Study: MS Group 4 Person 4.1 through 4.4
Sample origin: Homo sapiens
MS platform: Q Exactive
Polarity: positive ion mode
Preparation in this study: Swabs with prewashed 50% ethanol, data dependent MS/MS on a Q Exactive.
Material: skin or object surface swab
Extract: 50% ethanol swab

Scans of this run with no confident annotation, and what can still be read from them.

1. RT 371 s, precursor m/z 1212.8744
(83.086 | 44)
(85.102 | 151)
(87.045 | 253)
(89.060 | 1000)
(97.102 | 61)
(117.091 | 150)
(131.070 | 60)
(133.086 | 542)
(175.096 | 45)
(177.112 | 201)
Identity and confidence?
Ion C60H126NO22+, likely [M+NH4]+ of C60H122O22; structure open.
Peak formulas, by exact mass: m/z 177.112 C8H17O4+; m/z 175.096 C8H15O4+; m/z 133.086 C6H13O3+; m/z 131.070 C6H11O3+; m/z 117.091 C6H13O2+; m/z 97.102 C7H13+; m/z 89.060 C4H9O2+; m/z 87.045 C4H7O2+; m/z 85.102 C6H13+; m/z 83.086 C6H11+
Chance of each structure for C60H122O22 [M+NH4]+: CCCCCCCCCCCCCCCCCCOCCOCCOCCOCCOCCOCCOCCOCCOCCOCCOCCOCCOCCOCCOCCOCCOCCOCCOCCOCCOCCO (0.42); none of these (0.58)

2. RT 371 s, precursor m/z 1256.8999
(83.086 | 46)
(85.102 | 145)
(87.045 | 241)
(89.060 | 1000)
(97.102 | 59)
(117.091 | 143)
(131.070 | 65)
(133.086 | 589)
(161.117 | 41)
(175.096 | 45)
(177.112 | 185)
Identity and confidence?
Ion C62H130NO23+, likely [M+NH4]+ of C62H126O23; structure open.
Peak formulas, by exact mass: m/z 177.112 C8H17O4+; m/z 175.096 C8H15O4+; m/z 161.117 C8H17O3+; m/z 133.086 C6H13O3+; m/z 131.070 C6H11O3+; m/z 117.091 C6H13O2+; m/z 97.102 C7H13+; m/z 89.060 C4H9O2+; m/z 87.045 C4H7O2+; m/z 85.102 C6H13+; m/z 83.086 C6H11+
Chance of each structure for C62H126O23 [M+NH4]+: CCCCCCCCCCCCCCCCCCOCCOCCOCCOCCOCCOCCOCCOCCOCCOCCOCCOCCOCCOCCOCCOCCOCCOCCOCCOCCOCCOCCO (0.41); none of these (0.59)

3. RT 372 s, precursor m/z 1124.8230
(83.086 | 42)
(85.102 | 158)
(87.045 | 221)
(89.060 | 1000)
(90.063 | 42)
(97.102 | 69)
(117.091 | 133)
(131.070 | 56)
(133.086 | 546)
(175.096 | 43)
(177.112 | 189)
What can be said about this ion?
Tentatively CCCCCCCCCCCCCCCCCCOCCOCCOCCOCCOCCOCCOCCOCCOCCOCCOCCOCCOCCOCCOCCOCCOCCOCCOCCO or a related isomer (C56H114O20, [M+NH4]+).
Peak formulas, by exact mass: m/z 177.112 C8H17O4+; m/z 175.096 C8H15O4+; m/z 133.086 C6H13O3+; m/z 131.070 C6H11O3+; m/z 117.091 C6H13O2+; m/z 97.102 C7H13+; m/z 89.060 C4H9O2+; m/z 87.045 C4H7O2+; m/z 85.102 C6H13+; m/z 83.086 C6H11+
Chance of each structure for C56H114O20 [M+NH4]+: CCCCCCCCCCCCCCCCCCOCCOCCOCCOCCOCCOCCOCCOCCOCCOCCOCCOCCOCCOCCOCCOCCOCCOCCOCCO (0.41); none of these (0.59)

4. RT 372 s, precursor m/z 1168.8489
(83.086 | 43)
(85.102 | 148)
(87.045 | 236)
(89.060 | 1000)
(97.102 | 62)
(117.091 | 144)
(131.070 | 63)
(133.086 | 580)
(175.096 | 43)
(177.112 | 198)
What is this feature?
Tentatively CCCCCCCCCCCCCCCCCCOCCOCCOCCOCCOCCOCCOCCOCCOCCOCCOCCOCCOCCOCCOCCOCCOCCOCCOCCOCCO or a related isomer (C58H118O21, [M+NH4]+).
Peak formulas, by exact mass: m/z 177.112 C8H17O4+; m/z 175.096 C8H15O4+; m/z 133.086 C6H13O3+; m/z 131.070 C6H11O3+; m/z 117.091 C6H13O2+; m/z 97.102 C7H13+; m/z 89.060 C4H9O2+; m/z 87.045 C4H7O2+; m/z 85.102 C6H13+; m/z 83.086 C6H11+
Chance of each structure for C58H118O21 [M+NH4]+: CCCCCCCCCCCCCCCCCCOCCOCCOCCOCCOCCOCCOCCOCCOCCOCCOCCOCCOCCOCCOCCOCCOCCOCCOCCOCCO (0.53); none of these (0.47)

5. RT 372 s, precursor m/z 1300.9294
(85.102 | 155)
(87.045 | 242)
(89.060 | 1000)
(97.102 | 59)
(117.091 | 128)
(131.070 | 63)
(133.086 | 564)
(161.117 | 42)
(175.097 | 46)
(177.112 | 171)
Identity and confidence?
Ion C64H134NO24+, likely [M+NH4]+ of C64H130O24; structure open.
Peak formulas, by exact mass: m/z 177.112 C8H17O4+; m/z 175.097 C8H15O4+; m/z 161.117 C8H17O3+; m/z 133.086 C6H13O3+; m/z 131.070 C6H11O3+; m/z 117.091 C6H13O2+; m/z 97.102 C7H13+; m/z 89.060 C4H9O2+; m/z 87.045 C4H7O2+; m/z 85.102 C6H13+
Chance of each structure for C64H130O24 [M+NH4]+: CCCCCCCCCCCCCCCCCCOCCOCCOCCOCCOCCOCCOCCOCCOCCOCCOCCOCCOCCOCCOCCOCCOCCOCCOCCOCCOCCOCCOCCO (0.49); none of these (0.51)

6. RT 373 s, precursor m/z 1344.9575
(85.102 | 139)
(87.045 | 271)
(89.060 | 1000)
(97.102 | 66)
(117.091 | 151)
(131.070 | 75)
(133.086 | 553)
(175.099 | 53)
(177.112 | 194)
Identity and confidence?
Tentative composition C66H138NO25+.
Peak formulas, by exact mass: m/z 177.112 C8H17O4+; m/z 133.086 C6H13O3+; m/z 131.070 C6H11O3+; m/z 117.091 C6H13O2+; m/z 97.102 C7H13+; m/z 89.060 C4H9O2+; m/z 87.045 C4H7O2+; m/z 85.102 C6H13+
Chance of each structure for C66H134O25 [M+NH4]+: CCCCCCCCCCCCCCCCCCOCCOCCOCCOCCOCCOCCOCCOCCOCCOCCOCCOCCOCCOCCOCCOCCOCCOCCOCCOCCOCCOCCOCCOCCO (0.42); none of these (0.58)

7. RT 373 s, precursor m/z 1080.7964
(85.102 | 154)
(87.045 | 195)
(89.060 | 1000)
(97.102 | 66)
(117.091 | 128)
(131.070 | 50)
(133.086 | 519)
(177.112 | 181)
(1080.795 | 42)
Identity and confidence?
Ion C54H114NO19+, likely [M+NH4]+ of C54H110O19; structure open. Likely class: Organooxygen compounds.
Peak formulas, by exact mass: m/z 1080.795 C54H114NO19+ precursor; m/z 177.112 C8H17O4+; m/z 133.086 C6H13O3+; m/z 131.070 C6H11O3+; m/z 117.091 C6H13O2+; m/z 97.102 C7H13+; m/z 89.060 C4H9O2+; m/z 87.045 C4H7O2+; m/z 85.102 C6H13+
Chance of each structure for C54H110O19 [M+NH4]+: CCCCCCCCCCCCCCCCCCOCCOCCOCCOCCOCCOCCOCCOCCOCCOCCOCCOCCOCCOCCOCCOCCOCCOCCO (0.48); none of these (0.52)

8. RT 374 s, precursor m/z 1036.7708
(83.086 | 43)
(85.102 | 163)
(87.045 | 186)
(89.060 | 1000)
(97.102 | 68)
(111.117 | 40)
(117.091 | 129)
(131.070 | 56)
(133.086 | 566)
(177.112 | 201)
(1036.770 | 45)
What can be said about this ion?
Ion C52H110NO18+, likely [M+NH4]+ of C52H106O18; structure open.
Peak formulas, by exact mass: m/z 1036.770 C52H110NO18+ precursor; m/z 177.112 C8H17O4+; m/z 133.086 C6H13O3+; m/z 131.070 C6H11O3+; m/z 117.091 C6H13O2+; m/z 111.117 C8H15+; m/z 97.102 C7H13+; m/z 89.060 C4H9O2+; m/z 87.045 C4H7O2+; m/z 85.102 C6H13+; m/z 83.086 C6H11+
Chance of each structure for C52H106O18 [M+NH4]+: CCCCCCCCCCCCCCCCCCOCCOCCOCCOCCOCCOCCOCCOCCOCCOCCOCCOCCOCCOCCOCCOCCOCCO (0.48); none of these (0.52)

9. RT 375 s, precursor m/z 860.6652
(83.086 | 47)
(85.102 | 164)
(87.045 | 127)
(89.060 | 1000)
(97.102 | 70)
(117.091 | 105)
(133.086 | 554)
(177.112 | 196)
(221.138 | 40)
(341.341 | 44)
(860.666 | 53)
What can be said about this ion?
Tentatively CCCCCCCCCCCCCCCCCCOCCOCCOCCOCCOCCOCCOCCOCCOCCOCCOCCOCCOCCO or a related isomer (C44H90O14, [M+NH4]+). Likely class: Organooxygen compounds.
Peak formulas, by exact mass: m/z 860.666 C44H94NO14+ precursor; m/z 341.341 C22H45O2+; m/z 221.138 C10H21O5+; m/z 177.112 C8H17O4+; m/z 133.086 C6H13O3+; m/z 117.091 C6H13O2+; m/z 97.102 C7H13+; m/z 89.060 C4H9O2+; m/z 87.045 C4H7O2+; m/z 85.102 C6H13+; m/z 83.086 C6H11+
Chance of each structure for C44H90O14 [M+NH4]+: CCCCCCCCCCCCCCCCCCOCCOCCOCCOCCOCCOCCOCCOCCOCCOCCOCCOCCOCCO (0.59); none of these (0.41)

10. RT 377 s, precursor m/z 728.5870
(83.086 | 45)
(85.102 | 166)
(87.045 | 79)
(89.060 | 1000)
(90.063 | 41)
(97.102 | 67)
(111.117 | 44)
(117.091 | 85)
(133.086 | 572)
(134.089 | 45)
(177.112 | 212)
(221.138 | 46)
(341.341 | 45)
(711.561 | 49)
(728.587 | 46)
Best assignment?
Tentatively CCCCCCCCCCCCCCCCCCOCCOCCOCCOCCOCCOCCOCCOCCOCCOCCO or a related isomer (C38H78O11, [M+NH4]+). Likely class: Organooxygen compounds.
Peak formulas, by exact mass: m/z 728.587 C38H82NO11+ precursor; m/z 711.561 C38H79O11+; m/z 341.341 C22H45O2+; m/z 117.091 C6H13O2+; m/z 111.117 C8H15+; m/z 97.102 C7H13+; m/z 87.045 C4H7O2+; m/z 85.102 C6H13+; m/z 83.086 C6H11+
Chance of each structure for C38H78O11 [M+NH4]+: CCCCCCCCCCCCCCCCCCOCCOCCOCCOCCOCCOCCOCCOCCOCCOCCO (0.53); none of these (0.47)

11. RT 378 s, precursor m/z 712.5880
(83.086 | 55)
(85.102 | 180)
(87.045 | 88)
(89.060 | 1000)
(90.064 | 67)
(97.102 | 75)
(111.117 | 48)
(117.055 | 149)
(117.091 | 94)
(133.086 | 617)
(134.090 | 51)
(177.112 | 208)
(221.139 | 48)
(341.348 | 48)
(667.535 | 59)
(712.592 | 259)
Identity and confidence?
Small ions: 133.086 C6H13O3+, 117.091 C6H13O2+, 117.055 C5H9O3+, 97.102 C7H13+, 89.060 C4H9O2+, 87.045 C4H7O2+, 85.102 C6H13+, 83.086 C6H11+. Commonly read as 133.086 (polyethylene glycol unit), 89.060 (polyethylene glycol unit), though other structures fit.

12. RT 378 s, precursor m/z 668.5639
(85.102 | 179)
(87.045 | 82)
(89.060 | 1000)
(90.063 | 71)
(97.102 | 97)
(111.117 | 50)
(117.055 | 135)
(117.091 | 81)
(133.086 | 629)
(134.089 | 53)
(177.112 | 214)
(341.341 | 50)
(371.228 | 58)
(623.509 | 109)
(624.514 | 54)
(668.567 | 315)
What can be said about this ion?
Ion C36H78NO9+, likely [M+NH4]+ of C36H74O9; structure open.
Peak formulas, by exact mass: m/z 668.567 C36H78NO9+ precursor; m/z 623.509 C34H71O9+; m/z 371.228 C16H35O9+; m/z 341.341 C22H45O2+; m/z 117.091 C6H13O2+; m/z 117.055 C5H9O3+; m/z 111.117 C8H15+; m/z 97.102 C7H13+; m/z 87.045 C4H7O2+; m/z 85.102 C6H13+
Chance of each structure for C36H74O9 [M+NH4]+: CCCCCCCCCCOCCOCCOCCOCCOCCOCCOCCOCCOCCCCCCCCCC (0.26); CCCCCCCCCCCCCCCCCCCCOCCOCCOCCOCCOCCOCCOCCOCCO (in silico) (0.07); none of these (0.67)

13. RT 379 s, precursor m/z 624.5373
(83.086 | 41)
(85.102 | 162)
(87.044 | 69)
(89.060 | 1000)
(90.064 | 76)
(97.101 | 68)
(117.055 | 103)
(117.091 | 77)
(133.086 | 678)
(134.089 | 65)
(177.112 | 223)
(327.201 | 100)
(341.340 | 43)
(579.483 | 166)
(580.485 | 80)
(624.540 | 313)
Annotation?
Tentative composition C34H74NO8+. Likely class: Organooxygen compounds.
Peak formulas, by exact mass: m/z 624.540 C34H74NO8+ precursor; m/z 579.483 C32H67O8+; m/z 341.340 C22H45O2+; m/z 327.201 C14H31O8+; m/z 117.091 C6H13O2+; m/z 117.055 C5H9O3+; m/z 97.101 C7H13+; m/z 87.044 C4H7O2+; m/z 85.102 C6H13+; m/z 83.086 C6H11+
Chance of each structure for C34H70O8 [M+NH4]+: CCCCCCCCCCOCCOCCOCCOCCOCCOCCOCCOCCCCCCCCCC (0.30); CC(C)CCCC(C)CCCC(C)CCCC(C)CCOCCOCCOCCOCCOCCOCCOCCO (0.06); CCCCCCCCCCCCCCCCCCCCOCCOCCOCCOCCOCCOCCOCCO (in silico) (0.06); none of these (0.58)

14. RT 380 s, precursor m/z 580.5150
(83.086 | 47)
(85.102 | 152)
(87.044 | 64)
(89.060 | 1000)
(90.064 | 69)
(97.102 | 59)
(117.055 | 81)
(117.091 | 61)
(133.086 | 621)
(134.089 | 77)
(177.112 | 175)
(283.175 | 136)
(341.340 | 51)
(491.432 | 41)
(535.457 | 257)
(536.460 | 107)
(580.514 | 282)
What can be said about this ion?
Ion C32H70NO7+, likely [M+NH4]+ of C32H66O7; structure open.
Peak formulas, by exact mass: m/z 580.514 C32H70NO7+ precursor; m/z 535.457 C30H63O7+; m/z 491.432 C28H59O6+; m/z 283.175 C12H27O7+; m/z 117.091 C6H13O2+; m/z 117.055 C5H9O3+; m/z 97.102 C7H13+; m/z 87.044 C4H7O2+; m/z 85.102 C6H13+; m/z 83.086 C6H11+
Chance of each structure for C32H66O7 [M+NH4]+: CCCCCCCCCCCCCCCCCCCCOCCOCCOCCOCCOCCOCCO (in silico) (0.16); CCCCCCCCCCCCCCCCCCOCCOCCOCCOCCOCCOCCOCC (0.03); none of these (0.81)

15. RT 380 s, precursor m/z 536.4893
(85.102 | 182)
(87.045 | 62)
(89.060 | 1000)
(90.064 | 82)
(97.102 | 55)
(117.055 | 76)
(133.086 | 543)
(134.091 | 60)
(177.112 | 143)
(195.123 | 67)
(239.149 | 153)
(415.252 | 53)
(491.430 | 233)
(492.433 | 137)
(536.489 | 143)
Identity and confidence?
Ion C30H66NO6+, likely [M+NH4]+ of C30H62O6; structure open.
Peak formulas, by exact mass: m/z 536.489 C30H66NO6+ precursor; m/z 491.430 C28H59O6+; m/z 239.149 C10H23O6+; m/z 195.123 C8H19O5+; m/z 117.055 C5H9O3+; m/z 97.102 C7H13+; m/z 87.045 C4H7O2+; m/z 85.102 C6H13+
Chance of each structure for C30H62O6 [M+NH4]+: CCCCCCCCCCCCCCCCCCCCOCCOCCOCCOCCOCCO (in silico) (0.15); none of these (0.85)

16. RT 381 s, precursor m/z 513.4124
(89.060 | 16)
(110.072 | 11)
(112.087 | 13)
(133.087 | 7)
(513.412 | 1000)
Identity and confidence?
Tentative composition C28H58NaO6+. Another ion of the same compound would help confirm this.

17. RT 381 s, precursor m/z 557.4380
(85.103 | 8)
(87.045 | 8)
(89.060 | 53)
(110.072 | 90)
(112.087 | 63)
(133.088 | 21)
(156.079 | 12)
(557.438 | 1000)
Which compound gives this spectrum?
Tentative composition C30H62NaO7+. Another ion of the same compound would help confirm this.

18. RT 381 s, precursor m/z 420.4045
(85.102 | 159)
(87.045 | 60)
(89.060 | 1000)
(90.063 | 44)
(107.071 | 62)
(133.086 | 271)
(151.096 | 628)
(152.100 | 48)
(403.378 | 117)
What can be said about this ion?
Tentatively 2-[2-(2-octadecoxyethoxy)ethoxy]ethanol, CCCCCCCCCCCCCCCCCCOCCOCCOCCO or a related isomer (C24H50O4, [M+NH4]+). Likely class: Organooxygen compounds.
Peak formulas, by exact mass: m/z 403.378 C24H51O4+; m/z 151.096 C6H15O4+; m/z 107.071 C4H11O3+; m/z 87.045 C4H7O2+; m/z 85.102 C6H13+
Chance of each structure for C24H50O4 [M+NH4]+: 2-[2-(2-octadecoxyethoxy)ethoxy]ethanol, CCCCCCCCCCCCCCCCCCOCCOCCOCCO (0.66); CC(C)CCCCCCCCCCCCCCCOCCOCCOCCO (in silico) (0.03); none of these (0.31)

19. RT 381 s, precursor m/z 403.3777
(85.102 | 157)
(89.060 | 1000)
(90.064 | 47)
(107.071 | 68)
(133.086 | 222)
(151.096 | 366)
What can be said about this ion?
Tentatively 2-[2-(2-octadecoxyethoxy)ethoxy]ethanol, CCCCCCCCCCCCCCCCCCOCCOCCOCCO or a related isomer (C24H50O4, [M+H]+). Likely class: Organooxygen compounds.
Peak formulas, by exact mass: m/z 151.096 C6H15O4+; m/z 107.071 C4H11O3+; m/z 85.102 C6H13+
Chance of each structure for C24H50O4 [M+H]+: 2-[2-(2-octadecoxyethoxy)ethoxy]ethanol, CCCCCCCCCCCCCCCCCCOCCOCCOCCO (0.59); CC(C)CCCCCCCCCCCCCCCOCCOCCOCCO (in silico) (0.04); none of these (0.37)

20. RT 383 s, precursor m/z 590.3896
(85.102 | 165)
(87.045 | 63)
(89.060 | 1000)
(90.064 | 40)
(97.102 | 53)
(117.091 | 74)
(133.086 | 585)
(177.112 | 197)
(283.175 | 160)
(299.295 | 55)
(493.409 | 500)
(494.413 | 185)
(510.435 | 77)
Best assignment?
Tentative composition C27H60NO10S+.
Peak formulas, by exact mass: m/z 493.409 C27H57O7+; m/z 299.295 C19H39O2+; m/z 283.175 C12H27O7+; m/z 177.112 C8H17O4+; m/z 133.086 C6H13O3+; m/z 117.091 C6H13O2+; m/z 97.102 C7H13+; m/z 89.060 C4H9O2+; m/z 87.045 C4H7O2+; m/z 85.102 C6H13+
Chance of each structure for C27H56O10S [M+NH4]+: CCCCCCCCCCCCCCCOCCOCCOCCOCCOCCOCCOS(=O)(=O)O (0.49); none of these (0.51)

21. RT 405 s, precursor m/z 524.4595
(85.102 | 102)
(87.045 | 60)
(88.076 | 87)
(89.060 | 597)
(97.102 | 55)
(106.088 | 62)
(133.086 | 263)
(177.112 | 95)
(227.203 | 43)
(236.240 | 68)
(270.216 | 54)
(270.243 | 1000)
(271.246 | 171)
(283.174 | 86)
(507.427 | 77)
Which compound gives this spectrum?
Small ions: 133.086 C6H13O3+, 89.060 C4H9O2+, 88.076 C4H10NO+, 85.102 C6H13+. Commonly read as 133.086 (polyethylene glycol unit), 89.060 (polyethylene glycol unit), though other structures fit.

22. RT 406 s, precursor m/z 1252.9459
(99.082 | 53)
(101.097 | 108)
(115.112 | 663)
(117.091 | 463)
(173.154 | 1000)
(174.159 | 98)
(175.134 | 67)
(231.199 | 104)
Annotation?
Small ions: 173.154 C10H21O2+, 117.091 C6H13O2+, 115.112 C7H15O+.
